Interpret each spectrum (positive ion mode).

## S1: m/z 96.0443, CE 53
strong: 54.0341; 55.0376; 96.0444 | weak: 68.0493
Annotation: Ion formula C5H6NO+; adduct and structure open. The spectrum may be mixed. RT = 24.6 min

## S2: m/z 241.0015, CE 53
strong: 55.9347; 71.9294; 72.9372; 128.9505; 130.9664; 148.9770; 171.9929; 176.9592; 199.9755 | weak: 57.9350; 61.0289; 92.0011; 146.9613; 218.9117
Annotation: Likely inorganic or metal-containing ion. Confidence 0.80. RT = 24.7 min

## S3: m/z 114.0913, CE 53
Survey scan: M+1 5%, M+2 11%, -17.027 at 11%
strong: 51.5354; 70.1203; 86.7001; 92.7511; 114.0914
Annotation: Ion formula probably C6H12NO+. A better scan would help confirm this. RT = 24.8 min

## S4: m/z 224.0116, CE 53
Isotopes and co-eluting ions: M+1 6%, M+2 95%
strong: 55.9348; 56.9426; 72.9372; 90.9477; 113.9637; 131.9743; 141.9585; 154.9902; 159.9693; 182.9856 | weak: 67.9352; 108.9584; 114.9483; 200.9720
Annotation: Likely inorganic or metal-containing ion. Confidence 0.80. RT = 24.9 min

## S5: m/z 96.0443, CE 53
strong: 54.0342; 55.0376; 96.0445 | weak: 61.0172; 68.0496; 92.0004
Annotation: Ion formula C5H6NO+; adduct and structure open. The spectrum may be mixed. RT = 25.0 min

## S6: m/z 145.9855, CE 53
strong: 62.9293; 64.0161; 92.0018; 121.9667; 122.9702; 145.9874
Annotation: Likely inorganic or metal-containing ion. Confidence 0.80. RT = 25.0 min

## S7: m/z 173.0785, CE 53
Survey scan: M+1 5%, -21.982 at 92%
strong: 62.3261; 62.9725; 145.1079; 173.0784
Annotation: Ion formula probably C6H14NaO4+. Another ion of the same compound would help confirm this. RT = 25.1 min

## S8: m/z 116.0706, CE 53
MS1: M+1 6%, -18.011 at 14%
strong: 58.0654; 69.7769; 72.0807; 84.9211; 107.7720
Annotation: Ion formula C5H10NO2+; adduct and structure open. Confidence 0.99. RT = 25.1 min.
Peaks: 72.0807 = C4H10N+ loss of CO2; 58.0654 = C3H8N+ loss of C2H2O2

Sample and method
MS platform: Thermo Q Exactive Orbitrap
Sample metadata: run type: blank
Project: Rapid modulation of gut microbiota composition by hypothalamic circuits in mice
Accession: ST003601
